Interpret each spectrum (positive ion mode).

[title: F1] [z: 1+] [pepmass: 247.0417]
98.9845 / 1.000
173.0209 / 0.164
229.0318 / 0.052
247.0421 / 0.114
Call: Ion formula probably C7H12NaO8+. This ion alone may not settle the call. Eluted at 120 s.
Assigned peaks: 229.0318 C7H10NaO7+ (loss of H2O); 247.0421 C7H12NaO8+ precursor

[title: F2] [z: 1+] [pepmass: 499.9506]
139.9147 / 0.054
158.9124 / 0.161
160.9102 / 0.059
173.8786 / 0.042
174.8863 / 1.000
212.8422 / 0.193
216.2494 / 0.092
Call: Reads as inorganic or metal-containing ion. Eluted at 139 s.

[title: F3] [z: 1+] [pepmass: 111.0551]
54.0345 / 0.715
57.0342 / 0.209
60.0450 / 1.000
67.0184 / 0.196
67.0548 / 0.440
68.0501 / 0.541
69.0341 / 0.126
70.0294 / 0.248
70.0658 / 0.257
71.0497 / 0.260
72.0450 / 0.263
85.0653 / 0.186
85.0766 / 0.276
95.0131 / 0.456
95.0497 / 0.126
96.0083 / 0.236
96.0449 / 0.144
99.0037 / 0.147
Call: Composition C5H7N2O+; not identified further. Eluted at 139 s.

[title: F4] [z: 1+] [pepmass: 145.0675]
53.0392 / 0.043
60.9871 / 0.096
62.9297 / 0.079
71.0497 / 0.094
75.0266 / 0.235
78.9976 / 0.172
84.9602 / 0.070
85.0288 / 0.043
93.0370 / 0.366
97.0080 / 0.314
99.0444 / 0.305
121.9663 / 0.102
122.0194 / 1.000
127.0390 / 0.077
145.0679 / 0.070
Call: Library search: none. Formula: undetermined. By mass alone: 71.0497 C4H7O+. Eluted at 50 s.

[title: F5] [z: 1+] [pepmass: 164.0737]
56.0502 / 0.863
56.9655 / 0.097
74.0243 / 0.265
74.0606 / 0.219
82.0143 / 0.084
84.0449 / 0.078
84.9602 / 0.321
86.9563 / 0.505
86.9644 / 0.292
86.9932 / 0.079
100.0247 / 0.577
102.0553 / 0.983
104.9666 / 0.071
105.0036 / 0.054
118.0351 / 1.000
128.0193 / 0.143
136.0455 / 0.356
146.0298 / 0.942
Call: Composition C6H14NO2S+; not identified further. Much of the strong signal is not assigned to this ion. Eluted at 99 s.

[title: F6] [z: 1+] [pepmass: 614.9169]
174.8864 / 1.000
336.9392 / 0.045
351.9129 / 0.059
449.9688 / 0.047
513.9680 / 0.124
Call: Reads as inorganic or metal-containing ion. Eluted at 129 s.

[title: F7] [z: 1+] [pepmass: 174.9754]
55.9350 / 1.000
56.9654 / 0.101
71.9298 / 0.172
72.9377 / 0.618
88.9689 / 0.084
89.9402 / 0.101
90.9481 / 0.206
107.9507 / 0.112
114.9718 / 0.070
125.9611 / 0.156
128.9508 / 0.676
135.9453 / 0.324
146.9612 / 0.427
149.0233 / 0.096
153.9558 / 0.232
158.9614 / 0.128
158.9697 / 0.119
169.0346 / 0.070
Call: Reads as inorganic or metal-containing ion. Eluted at 67 s.

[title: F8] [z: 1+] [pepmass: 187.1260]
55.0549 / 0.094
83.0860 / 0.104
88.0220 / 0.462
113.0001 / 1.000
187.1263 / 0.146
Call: Ion formula probably C9H19N2S+. This spectrum alone may not be enough to confirm it. Much of the strong signal is not assigned to this ion. Eluted at 136 s.

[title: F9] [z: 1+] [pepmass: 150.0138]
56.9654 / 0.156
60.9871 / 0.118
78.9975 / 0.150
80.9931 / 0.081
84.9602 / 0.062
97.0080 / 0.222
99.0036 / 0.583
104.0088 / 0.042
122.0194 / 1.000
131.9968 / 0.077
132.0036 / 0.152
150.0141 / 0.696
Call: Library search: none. Formula: undetermined. Losses from the precursor: H2O to 132.0036, CO to 122.0194. Eluted at 81 s.

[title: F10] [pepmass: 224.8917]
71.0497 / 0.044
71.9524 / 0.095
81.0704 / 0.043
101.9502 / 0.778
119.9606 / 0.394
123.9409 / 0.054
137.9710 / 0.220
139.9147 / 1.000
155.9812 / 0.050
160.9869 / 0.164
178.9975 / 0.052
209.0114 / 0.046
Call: Reads as inorganic or metal-containing ion. Eluted at 135 s.

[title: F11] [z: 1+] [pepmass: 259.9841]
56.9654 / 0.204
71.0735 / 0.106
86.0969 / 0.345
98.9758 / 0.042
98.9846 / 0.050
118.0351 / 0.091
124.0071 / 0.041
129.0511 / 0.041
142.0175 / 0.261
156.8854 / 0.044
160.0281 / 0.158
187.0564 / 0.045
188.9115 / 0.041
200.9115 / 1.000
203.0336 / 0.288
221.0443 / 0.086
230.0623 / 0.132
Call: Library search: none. Formula: undetermined. Losses from the precursor: C3H9N to 200.9115. Eluted at 109 s.

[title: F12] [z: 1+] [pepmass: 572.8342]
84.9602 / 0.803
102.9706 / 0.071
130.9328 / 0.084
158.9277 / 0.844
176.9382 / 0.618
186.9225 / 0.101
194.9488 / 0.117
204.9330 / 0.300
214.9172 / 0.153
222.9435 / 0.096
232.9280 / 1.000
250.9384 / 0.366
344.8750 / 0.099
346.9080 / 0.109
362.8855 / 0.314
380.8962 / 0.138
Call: Reads as inorganic or metal-containing ion. Eluted at 90 s.

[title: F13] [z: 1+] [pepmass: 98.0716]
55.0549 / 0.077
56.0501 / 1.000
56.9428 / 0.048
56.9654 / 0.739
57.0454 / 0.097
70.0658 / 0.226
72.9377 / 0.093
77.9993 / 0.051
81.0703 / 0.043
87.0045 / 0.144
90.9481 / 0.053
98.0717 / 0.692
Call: Likely formula C4H7N3 ([M+H]+, ion C4H8N3+). Eluted at 62 s.

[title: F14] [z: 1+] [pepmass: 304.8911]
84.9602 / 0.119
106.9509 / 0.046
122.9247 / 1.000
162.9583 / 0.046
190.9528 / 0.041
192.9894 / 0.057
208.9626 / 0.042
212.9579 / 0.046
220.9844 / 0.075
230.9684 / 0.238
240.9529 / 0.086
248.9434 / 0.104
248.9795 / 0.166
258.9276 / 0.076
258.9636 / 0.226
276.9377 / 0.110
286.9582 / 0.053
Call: Reads as inorganic or metal-containing ion. Eluted at 102 s.

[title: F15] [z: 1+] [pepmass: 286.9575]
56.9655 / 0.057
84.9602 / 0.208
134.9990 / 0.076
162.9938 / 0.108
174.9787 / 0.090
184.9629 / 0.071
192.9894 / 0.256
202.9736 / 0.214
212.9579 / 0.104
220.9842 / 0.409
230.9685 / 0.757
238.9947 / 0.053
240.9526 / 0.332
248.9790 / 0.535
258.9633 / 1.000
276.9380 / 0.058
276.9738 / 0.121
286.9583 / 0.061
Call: Reads as inorganic or metal-containing ion. Eluted at 87 s.

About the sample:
Species: Arabidopsis thaliana
Mass spectrometer: Q Exactive
Run details: time: 0 h after wounding; treatment: wounding; material: leaves; setting: ambient light; genotype: sulfotransferase 2a mutant; method: C18 reverse phase, positive ESI, Q Exactive; extract: methanol-water (1:1)
Study: Athaliana WT mutant 0-6h positive mode
MassIVE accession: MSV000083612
